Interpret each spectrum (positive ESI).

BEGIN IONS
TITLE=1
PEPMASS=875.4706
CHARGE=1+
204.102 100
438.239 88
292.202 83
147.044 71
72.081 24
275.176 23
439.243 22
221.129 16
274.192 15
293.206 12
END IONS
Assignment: Ion formula probably C50H63N6O8+. Elutes at 160 s.
Peaks: 438.239 = C25H32N3O4+ | 292.202 = C16H26N3O2+ | 275.176 = C16H23N2O2+ | 274.192 = C16H24N3O+ | 221.129 = C12H17N2O2+ | 204.102 = C12H14NO2+ | 147.044 = C9H7O2+ | 72.081 = C4H10N+

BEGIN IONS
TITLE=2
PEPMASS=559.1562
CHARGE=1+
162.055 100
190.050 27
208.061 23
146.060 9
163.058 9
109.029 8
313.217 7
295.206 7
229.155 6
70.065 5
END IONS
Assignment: Fragments with one fitting formula: 109.029 C6H5O2+, 70.065 C4H8N+. No confident formula. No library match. Elutes at 161 s.

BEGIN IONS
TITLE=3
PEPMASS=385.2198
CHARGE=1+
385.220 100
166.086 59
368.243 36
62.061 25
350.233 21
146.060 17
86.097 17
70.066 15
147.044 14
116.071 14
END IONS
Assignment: Fragments with one fitting formula: 166.086 C9H12NO2+, 116.071 C5H10NO2+, 86.097 C5H12N+, 70.066 C4H8N+, 62.061 C2H8NO+. Often a marker: 86.097 (leucine or isoleucine immonium), 70.066 (proline immonium); isomers are possible. No confident formula. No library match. Elutes at 164 s.

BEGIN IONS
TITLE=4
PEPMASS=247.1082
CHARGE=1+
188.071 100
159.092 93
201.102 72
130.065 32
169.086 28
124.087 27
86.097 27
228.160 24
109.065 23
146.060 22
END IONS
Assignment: [M+H]+ of C13H14N2O3; best candidate, uncertain: N-Acetyltryptophan, CC(=O)NC(Cc1c[nH]c2ccccc12)C(=O)O. Elutes at 164 s.
Ranked candidates for C13H14N2O3 [M+H]+: N-Acetyltryptophan, CC(=O)NC(Cc1c[nH]c2ccccc12)C(=O)O: 53% | something else: 47%
Peaks: 201.102 = C12H13N2O+ | 188.071 = C11H10NO2+ | 169.086 = C9H13O3+ | 159.092 = C10H11N2+ | 146.060 = C9H8NO+ | 130.065 = C9H8N+ | 109.065 = C7H9O+

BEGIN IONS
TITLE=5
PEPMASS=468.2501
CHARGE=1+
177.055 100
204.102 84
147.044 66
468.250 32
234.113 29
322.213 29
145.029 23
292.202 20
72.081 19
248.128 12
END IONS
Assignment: Tentatively COc1cc(C=CC(=O)NCCCCN(CCCN)C(=O)C=Cc2ccc(O)cc2)ccc1O or a related isomer (C26H33N3O5, [M+H]+). Class: Cinnamic acids and derivatives. Elutes at 165 s.
Ranked candidates for C26H33N3O5 [M+H]+: COc1cc(C=CC(=O)NCCCCN(CCCN)C(=O)C=Cc2ccc(O)cc2)ccc1O: 12% | COc1cc(C=CC(=O)NCCCCNCCCNC(=O)C=Cc2ccc(O)cc2)ccc1O: 11% | COc1cc(C=CC(=O)N(CCCCN)CCCNC(=O)C=Cc2ccc(O)cc2)ccc1O: 10% | COc1cc(C=CC(=O)NCCCNCCCCNC(=O)C=Cc2ccc(O)cc2)ccc1O: 5% | something else: 62%
Peaks: 468.250 = C26H34N3O5+ (precursor) | 322.213 = C17H28N3O3+ | 292.202 = C16H26N3O2+ | 248.128 = C14H18NO3+ | 234.113 = C13H16NO3+ | 204.102 = C12H14NO2+ | 177.055 = C10H9O3+ | 147.044 = C9H7O2+ | 145.029 = C9H5O2+ | 72.081 = C4H10N+

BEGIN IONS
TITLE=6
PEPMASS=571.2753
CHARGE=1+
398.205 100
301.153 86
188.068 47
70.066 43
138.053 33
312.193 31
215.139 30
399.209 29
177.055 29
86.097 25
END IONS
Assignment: Likely formula C27H40N4O8 ([M+Na]+, ion C27H40N4NaO8+). Another ion of the same compound would help confirm this. Elutes at 167 s.
Peaks: 398.205 = C20H29N3NaO4+ | 312.193 = C15H26N3O4+ | 301.153 = C15H22N2NaO3+ | 215.139 = C10H19N2O3+ | 188.068 = C9H11NNaO2+ | 177.055 = C10H9O3+ | 138.053 = C5H9NNaO2+ | 86.097 = C5H12N+ | 70.066 = C4H8N+

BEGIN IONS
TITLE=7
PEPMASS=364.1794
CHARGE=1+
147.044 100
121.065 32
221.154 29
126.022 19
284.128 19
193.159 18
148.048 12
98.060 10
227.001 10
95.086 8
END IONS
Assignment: Likely formula C16H29NO6S ([M+H]+, ion C16H30NO6S+). A better scan would help confirm this. Elutes at 168 s.
Ranked candidates for C16H29NO6S [M+H]+: CCCCCC(=O)CCC(=O)CCCCC(=O)NCCS(=O)(=O)O (in silico): 12% | CCCCCC(=O)CCCC(=O)CCCC(=O)NCCS(=O)(=O)O (in silico): 3% | something else: 85%
Peaks: 221.154 = C14H21O2+ | 193.159 = C13H21O+ | 147.044 = C9H7O2+ | 126.022 = C2H8NO3S+ | 121.065 = C8H9O+ | 98.060 = C5H8NO+ | 95.086 = C7H11+

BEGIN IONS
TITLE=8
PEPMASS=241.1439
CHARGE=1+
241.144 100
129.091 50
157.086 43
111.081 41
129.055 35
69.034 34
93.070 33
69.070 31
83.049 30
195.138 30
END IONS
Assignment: Precursor loses CH2O2 to 195.138. Fragments with one fitting formula: 157.086 C8H13O3+, 129.091 C7H13O2+, 129.055 C6H9O3+, 111.081 C7H11O+, 93.070 C7H9+, 83.049 C5H7O+, 69.070 C5H9+, 69.034 C4H5O+. No confident formula. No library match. Elutes at 168 s.

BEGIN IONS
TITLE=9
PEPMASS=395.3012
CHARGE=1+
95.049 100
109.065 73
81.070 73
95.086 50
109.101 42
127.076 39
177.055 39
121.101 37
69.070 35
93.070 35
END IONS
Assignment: Fragments with one fitting formula: 127.076 C7H11O2+, 121.101 C9H13+, 109.101 C8H13+, 109.065 C7H9O+, 95.086 C7H11+, 95.049 C6H7O+, 93.070 C7H9+, 81.070 C6H9+, 69.070 C5H9+. No confident formula. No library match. Elutes at 169 s.

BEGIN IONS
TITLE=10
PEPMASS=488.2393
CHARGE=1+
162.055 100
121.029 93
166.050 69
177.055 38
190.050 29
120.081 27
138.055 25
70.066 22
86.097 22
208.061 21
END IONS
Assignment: Fragments with one fitting formula: 138.055 C7H8NO2+, 120.081 C8H10N+, 86.097 C5H12N+, 70.066 C4H8N+. Often a marker: 120.081 (phenylalanine immonium), 86.097 (leucine or isoleucine immonium), 70.066 (proline immonium); isomers are possible. Tentative formulas, best first: C25H34N3O7+ (score 0.31, explains 97%). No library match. Elutes at 169 s.

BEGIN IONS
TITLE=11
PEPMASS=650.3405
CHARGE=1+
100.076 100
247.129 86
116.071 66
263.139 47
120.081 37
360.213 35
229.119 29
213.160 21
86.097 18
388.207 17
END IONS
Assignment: Likely formula C31H47N5O10 ([M+H]+, ion C31H48N5O10+). Elutes at 170 s.
Peaks: 360.213 = C16H30N3O6+ | 263.139 = C14H19N2O3+ | 247.129 = C10H19N2O5+ | 229.119 = C10H17N2O4+ | 213.160 = C11H21N2O2+ | 120.081 = C8H10N+ | 116.071 = C5H10NO2+ | 100.076 = C5H10NO+ | 86.097 = C5H12N+

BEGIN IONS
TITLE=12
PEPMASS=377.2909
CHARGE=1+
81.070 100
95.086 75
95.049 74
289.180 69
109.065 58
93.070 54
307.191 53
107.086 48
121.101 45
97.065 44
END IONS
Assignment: Fragments with one fitting formula: 121.101 C9H13+, 109.065 C7H9O+, 107.086 C8H11+, 97.065 C6H9O+, 95.086 C7H11+, 95.049 C6H7O+, 93.070 C7H9+, 81.070 C6H9+. No confident formula. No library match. Elutes at 170 s.

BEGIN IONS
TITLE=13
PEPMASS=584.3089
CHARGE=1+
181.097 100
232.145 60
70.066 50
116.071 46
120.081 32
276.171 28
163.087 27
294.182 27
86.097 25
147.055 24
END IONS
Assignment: Fragments with one fitting formula: 120.081 C8H10N+, 116.071 C5H10NO2+, 86.097 C5H12N+, 70.066 C4H8N+. Often a marker: 120.081 (phenylalanine immonium), 70.066 (proline immonium); isomers are possible. No confident formula. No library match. Elutes at 171 s.

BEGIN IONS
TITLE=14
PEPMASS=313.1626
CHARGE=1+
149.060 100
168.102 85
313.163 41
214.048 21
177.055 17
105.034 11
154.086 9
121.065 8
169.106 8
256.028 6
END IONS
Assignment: Ion formula probably C14H26NaO6+. Another ion of the same compound would help confirm this. Elutes at 171 s.

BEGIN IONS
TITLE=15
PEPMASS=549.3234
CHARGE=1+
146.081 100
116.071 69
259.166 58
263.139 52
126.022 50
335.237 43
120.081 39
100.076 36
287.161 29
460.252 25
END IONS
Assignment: Fragments with one fitting formula: 146.081 C6H12NO3+, 120.081 C8H10N+, 116.071 C5H10NO2+, 100.076 C5H10NO+. Often a marker: 120.081 (phenylalanine immonium); isomers are possible. No confident formula. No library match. Elutes at 172 s.

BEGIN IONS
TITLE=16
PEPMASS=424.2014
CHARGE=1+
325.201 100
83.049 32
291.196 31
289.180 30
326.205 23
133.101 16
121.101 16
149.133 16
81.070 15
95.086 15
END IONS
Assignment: Fragments with one fitting formula: 149.133 C11H17+, 133.101 C10H13+, 121.101 C9H13+, 95.086 C7H11+, 83.049 C5H7O+, 81.070 C6H9+. No confident formula. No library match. Elutes at 173 s.

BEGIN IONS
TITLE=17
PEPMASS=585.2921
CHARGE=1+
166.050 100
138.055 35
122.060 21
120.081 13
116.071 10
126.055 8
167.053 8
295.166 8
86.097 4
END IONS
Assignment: Ion formula probably C30H41N4O8+. Another ion of the same compound would help confirm this. Elutes at 175 s.
Peaks: 295.166 = C15H23N2O4+ | 166.050 = C8H8NO3+ | 138.055 = C7H8NO2+ | 126.055 = C6H8NO2+ | 122.060 = C7H8NO+ | 120.081 = C8H10N+ | 116.071 = C5H10NO2+ | 86.097 = C5H12N+

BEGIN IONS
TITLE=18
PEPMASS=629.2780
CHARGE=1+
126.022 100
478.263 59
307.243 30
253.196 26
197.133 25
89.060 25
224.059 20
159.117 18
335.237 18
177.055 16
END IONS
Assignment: Likely formula C26H45NO11S2 ([M+NH4]+, ion C26H49N2O11S2+). Class: Steroids and steroid derivatives. Elutes at 175 s.
Peaks: 253.196 = C19H25+ | 224.059 = C7H14NO5S+ | 197.133 = C15H17+ | 177.055 = C10H9O3+ | 159.117 = C12H15+ | 126.022 = C2H8NO3S+ | 89.060 = C4H9O2+

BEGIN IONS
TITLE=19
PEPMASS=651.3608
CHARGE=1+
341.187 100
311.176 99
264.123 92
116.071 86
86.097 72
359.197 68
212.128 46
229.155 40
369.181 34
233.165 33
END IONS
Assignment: Ion formula probably C32H51N4O10+. Elutes at 176 s.
Peaks: 369.181 = C21H25N2O4+ | 359.197 = C20H27N2O4+ | 341.187 = C20H25N2O3+ | 311.176 = C19H23N2O2+ | 264.123 = C14H18NO4+ | 233.165 = C14H21N2O+ | 229.155 = C11H21N2O3+ | 212.128 = C11H18NO3+ | 116.071 = C5H10NO2+ | 86.097 = C5H12N+

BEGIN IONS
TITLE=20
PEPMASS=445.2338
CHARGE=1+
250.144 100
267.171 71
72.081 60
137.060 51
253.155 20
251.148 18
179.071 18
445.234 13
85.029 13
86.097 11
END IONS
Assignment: Tentatively JBIR-94, COc1cc(CCC(=O)NCCCCNC(=O)CCc2ccc(O)c(OC)c2)ccc1O or a related isomer (C24H32N2O6, [M+H]+). Elutes at 177 s.
Ranked candidates for C24H32N2O6 [M+H]+: JBIR-94, COc1cc(CCC(=O)NCCCCNC(=O)CCc2ccc(O)c(OC)c2)ccc1O: 21% | COc1ccc(CCC(=O)NCCCCNC(=O)CCc2ccc(OC)c(O)c2)cc1O (in silico): 4% | something else: 75%
Peaks: 445.234 = C24H33N2O6+ (precursor) | 267.171 = C14H23N2O3+ | 253.155 = C13H21N2O3+ | 250.144 = C14H20NO3+ | 179.071 = C10H11O3+ | 137.060 = C8H9O2+ | 86.097 = C5H12N+ | 85.029 = C4H5O2+ | 72.081 = C4H10N+

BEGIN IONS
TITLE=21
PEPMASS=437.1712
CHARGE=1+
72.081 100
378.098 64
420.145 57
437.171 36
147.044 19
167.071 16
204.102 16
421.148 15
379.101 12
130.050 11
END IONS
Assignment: Ion formula probably C24H25N2O6+. A better scan would help confirm this. Elutes at 179 s.
Peaks: 437.171 = C24H25N2O6+ (precursor) | 420.145 = C24H22NO6+ | 378.098 = C21H16NO6+ | 204.102 = C12H14NO2+ | 167.071 = C9H11O3+ | 147.044 = C9H7O2+ | 130.050 = C5H8NO3+ | 72.081 = C4H10N+

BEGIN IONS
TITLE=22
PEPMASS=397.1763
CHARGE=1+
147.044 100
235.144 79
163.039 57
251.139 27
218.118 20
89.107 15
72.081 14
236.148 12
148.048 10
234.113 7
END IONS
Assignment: [M+H]+ of C22H24N2O5, probably O=C(C=Cc1ccc(O)cc1)NCCCCNC(=O)C=Cc1ccc(O)c(O)c1. Elutes at 179 s.
Ranked candidates for C22H24N2O5 [M+H]+: O=C(C=Cc1ccc(O)cc1)NCCCCNC(=O)C=Cc1ccc(O)c(O)c1: 74% | something else: 26%
Peaks: 251.139 = C13H19N2O3+ (piece *NCCCCNC(=O)C=Cc1ccc(O)c(O)c1) | 235.144 = C13H19N2O2+ (piece *NCCCCNC(=O)C=Cc1ccc(O)cc1) | 234.113 = C13H16NO3+ (piece *CCCCNC(=O)C=Cc1ccc(O)c(O)c1) | 218.118 = C13H16NO2+ (piece *CCCCNC(=O)C=Cc1ccc(O)cc1) | 163.039 = C9H7O3+ caffeoyl acylium | 147.044 = C9H7O2+ coumaroyl acylium | 89.107 = C4H13N2+ | 72.081 = C4H10N+

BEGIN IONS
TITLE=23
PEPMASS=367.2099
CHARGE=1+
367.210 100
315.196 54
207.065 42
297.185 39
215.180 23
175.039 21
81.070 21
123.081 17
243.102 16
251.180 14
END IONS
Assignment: Ion formula C18H32NaO6+; adduct and structure open. Another ion of the same compound would help confirm this. Elutes at 179 s.

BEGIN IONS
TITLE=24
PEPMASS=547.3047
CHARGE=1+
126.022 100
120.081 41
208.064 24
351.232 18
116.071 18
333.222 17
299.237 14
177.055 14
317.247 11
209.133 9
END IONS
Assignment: Ion formula probably C26H47N2O8S+. Elutes at 180 s.
Ranked candidates for C26H43NO8S [M+NH4]+: CC(C=CC(=O)NCCS(=O)(=O)O)C1CCC2C3C(O)C(O)C4CC(O)CCC4(C)C3CC(O)C12C: 14% | something else: 86%
Peaks: 317.247 = C21H33O2+ | 299.237 = C21H31O+ | 208.064 = C7H14NO4S+ | 177.055 = C10H9O3+ | 126.022 = C2H8NO3S+ | 120.081 = C8H10N+ | 116.071 = C5H10NO2+

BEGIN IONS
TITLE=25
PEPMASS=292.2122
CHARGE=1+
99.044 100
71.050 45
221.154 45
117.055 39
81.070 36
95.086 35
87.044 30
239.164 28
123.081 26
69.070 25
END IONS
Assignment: A weak lead: FA 14:1;O3, C14H26O5, [M+NH4]+. Elutes at 180 s.
Peaks: 239.164 = C14H23O3+ | 221.154 = C14H21O2+ | 123.081 = C8H11O+ | 117.055 = C5H9O3+ | 99.044 = C5H7O2+ | 95.086 = C7H11+ | 87.044 = C4H7O2+ | 81.070 = C6H9+ | 71.050 = C4H7O+ | 69.070 = C5H9+

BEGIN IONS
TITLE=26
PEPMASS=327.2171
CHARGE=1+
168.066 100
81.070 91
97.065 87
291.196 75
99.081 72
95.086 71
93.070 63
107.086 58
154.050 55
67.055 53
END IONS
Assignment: Precursor loses 2 H2O to 291.196. Fragments with one fitting formula: 107.086 C8H11+, 99.081 C6H11O+, 97.065 C6H9O+, 95.086 C7H11+, 93.070 C7H9+, 81.070 C6H9+, 67.055 C5H7+. No confident formula. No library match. Elutes at 181 s.

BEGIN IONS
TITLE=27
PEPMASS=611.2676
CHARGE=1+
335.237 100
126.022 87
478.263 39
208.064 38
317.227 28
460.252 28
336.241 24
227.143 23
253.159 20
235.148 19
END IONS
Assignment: Likely formula C26H43NO10S2 ([M+NH4]+, ion C26H47N2O10S2+). Class: Steroids and steroid derivatives. Elutes at 181 s.
Peaks: 227.143 = C16H19O+ | 208.064 = C7H14NO4S+ | 126.022 = C2H8NO3S+

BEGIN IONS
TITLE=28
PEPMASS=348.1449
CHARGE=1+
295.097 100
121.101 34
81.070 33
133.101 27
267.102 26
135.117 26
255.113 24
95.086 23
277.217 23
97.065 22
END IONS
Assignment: Ion formula probably C18H22NO6+. Elutes at 182 s.
Peaks: 295.097 = C18H15O4+ | 267.102 = C17H15O3+ | 135.117 = C10H15+ | 133.101 = C10H13+ | 121.101 = C9H13+ | 97.065 = C6H9O+ | 95.086 = C7H11+ | 81.070 = C6H9+

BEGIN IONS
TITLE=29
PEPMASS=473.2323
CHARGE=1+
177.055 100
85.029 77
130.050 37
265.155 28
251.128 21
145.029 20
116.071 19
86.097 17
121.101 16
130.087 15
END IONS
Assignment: Ion formula probably C22H37N2O7S+. A better scan would help confirm this. Elutes at 184 s.
Peaks: 265.155 = C14H21N2O3+ | 251.128 = C14H19O4+ | 177.055 = C10H9O3+ | 145.029 = C9H5O2+ | 130.087 = C6H12NO2+ | 130.050 = C5H8NO3+ | 121.101 = C9H13+ | 116.071 = C5H10NO2+ | 86.097 = C5H12N+ | 85.029 = C4H5O2+

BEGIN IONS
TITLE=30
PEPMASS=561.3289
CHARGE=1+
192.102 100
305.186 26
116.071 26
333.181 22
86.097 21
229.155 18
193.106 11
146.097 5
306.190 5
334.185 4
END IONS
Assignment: Ion formula probably C29H45N4O7+. Elutes at 185 s.
Peaks: 333.181 = C18H25N2O4+ | 305.186 = C17H25N2O3+ | 229.155 = C11H21N2O3+ | 192.102 = C11H14NO2+ | 146.097 = C10H12N+ | 116.071 = C5H10NO2+ | 86.097 = C5H12N+

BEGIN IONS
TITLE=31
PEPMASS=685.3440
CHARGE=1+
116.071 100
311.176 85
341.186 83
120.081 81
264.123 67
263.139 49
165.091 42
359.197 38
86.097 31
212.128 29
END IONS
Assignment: Ion formula probably C35H49N4O10+. Elutes at 185 s.
Peaks: 359.197 = C20H27N2O4+ | 341.186 = C20H25N2O3+ | 311.176 = C19H23N2O2+ | 264.123 = C14H18NO4+ | 263.139 = C14H19N2O3+ | 212.128 = C11H18NO3+ | 165.091 = C10H13O2+ | 120.081 = C8H10N+ | 116.071 = C5H10NO2+ | 86.097 = C5H12N+

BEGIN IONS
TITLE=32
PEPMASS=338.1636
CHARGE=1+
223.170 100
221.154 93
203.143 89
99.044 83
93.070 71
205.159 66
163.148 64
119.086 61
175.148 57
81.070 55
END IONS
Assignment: Ion formula probably C14H28NO6S+. The call may need more than this one scan. Elutes at 186 s.
Peaks: 175.148 = C13H19+ | 163.148 = C12H19+ | 119.086 = C9H11+ | 99.044 = C5H7O2+ | 93.070 = C7H9+ | 81.070 = C6H9+

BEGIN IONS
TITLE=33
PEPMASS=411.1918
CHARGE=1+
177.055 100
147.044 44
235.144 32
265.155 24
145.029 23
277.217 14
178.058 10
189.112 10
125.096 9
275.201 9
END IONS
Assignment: [M+H]+ of C23H26N2O5, probably COc1cc(C=CC(=O)NCCCCNC(=O)C=Cc2ccc(O)cc2)ccc1O. Class: Cinnamic acids and derivatives. Elutes at 188 s.
Ranked candidates for C23H26N2O5 [M+H]+: COc1cc(C=CC(=O)NCCCCNC(=O)C=Cc2ccc(O)cc2)ccc1O: 71% | Coumaroyl feruloylputrescine, COc1cc(C=CC(=O)N(CCCCN)C(=O)C=Cc2ccc(O)cc2)ccc1O: 4% | something else: 25%
Peaks: 265.155 = C14H21N2O3+ | 235.144 = C13H19N2O2+ (piece *NCCCCNC(=O)C=Cc1ccc(O)cc1) | 189.112 = C9H17O4+ | 177.055 = C10H9O3+ feruloyl acylium | 147.044 = C9H7O2+ coumaroyl acylium | 145.029 = C9H5O2+ | 125.096 = C8H13O+

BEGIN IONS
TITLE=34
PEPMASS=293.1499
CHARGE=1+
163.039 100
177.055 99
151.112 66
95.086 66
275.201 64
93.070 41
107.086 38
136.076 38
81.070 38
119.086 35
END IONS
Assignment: Ion formula probably C15H21N2O4+. Elutes at 188 s.
Peaks: 177.055 = C10H9O3+ | 163.039 = C9H7O3+ | 151.112 = C10H15O+ | 136.076 = C8H10NO+ | 119.086 = C9H11+ | 107.086 = C8H11+ | 95.086 = C7H11+ | 93.070 = C7H9+ | 81.070 = C6H9+

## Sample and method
Source: Mus musculus
Acquired on: Q Exactive
Material: feces
Method: C18 positive mode DDA Q Exactive
Project: Maternal Infant Mouse Antibiotics
Tags: antibiotics, milk
MassIVE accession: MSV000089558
